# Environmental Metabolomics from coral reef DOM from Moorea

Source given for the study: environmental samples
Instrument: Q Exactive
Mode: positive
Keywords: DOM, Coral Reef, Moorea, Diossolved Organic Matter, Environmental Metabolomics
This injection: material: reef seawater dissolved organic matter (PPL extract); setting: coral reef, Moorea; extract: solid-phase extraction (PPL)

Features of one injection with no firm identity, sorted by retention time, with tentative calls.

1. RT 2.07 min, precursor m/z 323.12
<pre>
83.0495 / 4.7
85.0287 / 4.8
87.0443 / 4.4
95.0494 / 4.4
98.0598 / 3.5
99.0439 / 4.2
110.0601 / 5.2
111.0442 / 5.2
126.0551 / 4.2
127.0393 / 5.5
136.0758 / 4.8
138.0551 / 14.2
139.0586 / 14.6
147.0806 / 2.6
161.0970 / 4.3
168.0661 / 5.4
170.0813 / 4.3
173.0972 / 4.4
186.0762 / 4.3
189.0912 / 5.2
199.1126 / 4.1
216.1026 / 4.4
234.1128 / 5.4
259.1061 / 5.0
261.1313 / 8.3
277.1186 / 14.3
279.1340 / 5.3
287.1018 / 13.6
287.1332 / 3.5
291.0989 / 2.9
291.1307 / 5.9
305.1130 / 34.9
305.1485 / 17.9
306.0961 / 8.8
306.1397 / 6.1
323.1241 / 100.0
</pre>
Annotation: By mass alone: 170.0813 C8H12NO3+, 168.0661 C8H10NO3+, 138.0551 C7H8NO2+, 136.0758 C8H10NO+, 127.0393 C6H7O3+, 126.0551 C6H8NO2+, 111.0442 C6H7O2+, 110.0601 C6H8NO+, 95.0494 C6H7O+, 87.0443 C4H7O2+, 85.0287 C4H5O2+, 83.0495 C5H7O+. No formula scored well. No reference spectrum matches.

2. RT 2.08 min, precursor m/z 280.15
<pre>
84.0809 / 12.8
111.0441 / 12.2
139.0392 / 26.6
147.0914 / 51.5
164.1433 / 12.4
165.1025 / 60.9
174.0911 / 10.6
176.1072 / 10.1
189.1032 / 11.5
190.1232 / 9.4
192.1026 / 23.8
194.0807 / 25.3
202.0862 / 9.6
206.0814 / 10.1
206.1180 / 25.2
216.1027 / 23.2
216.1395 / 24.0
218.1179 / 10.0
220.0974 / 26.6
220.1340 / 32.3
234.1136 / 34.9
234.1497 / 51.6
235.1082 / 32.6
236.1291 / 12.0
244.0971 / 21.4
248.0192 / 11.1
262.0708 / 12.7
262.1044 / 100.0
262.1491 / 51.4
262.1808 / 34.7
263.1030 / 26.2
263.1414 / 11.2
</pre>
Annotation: By mass alone: 165.1025 C9H13N2O+, 164.1433 C11H18N+, 111.0441 C6H7O2+, 84.0809 C5H10N+. No formula scored well. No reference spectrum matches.

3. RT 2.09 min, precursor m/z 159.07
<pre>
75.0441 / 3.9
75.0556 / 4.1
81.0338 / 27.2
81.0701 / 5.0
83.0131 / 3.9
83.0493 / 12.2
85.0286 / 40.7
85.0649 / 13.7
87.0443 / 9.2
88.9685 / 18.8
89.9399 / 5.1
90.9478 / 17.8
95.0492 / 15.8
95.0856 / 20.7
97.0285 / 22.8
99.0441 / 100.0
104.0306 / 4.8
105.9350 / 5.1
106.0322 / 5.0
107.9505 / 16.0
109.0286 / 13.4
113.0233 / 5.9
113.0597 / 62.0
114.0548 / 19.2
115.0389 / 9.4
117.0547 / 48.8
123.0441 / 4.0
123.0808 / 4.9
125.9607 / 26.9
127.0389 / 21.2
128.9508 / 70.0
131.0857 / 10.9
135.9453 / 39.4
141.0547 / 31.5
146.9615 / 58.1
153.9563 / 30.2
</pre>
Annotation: Reads as inorganic or metal-containing ion. This scan alone may not settle the call. Confidence 0.78.
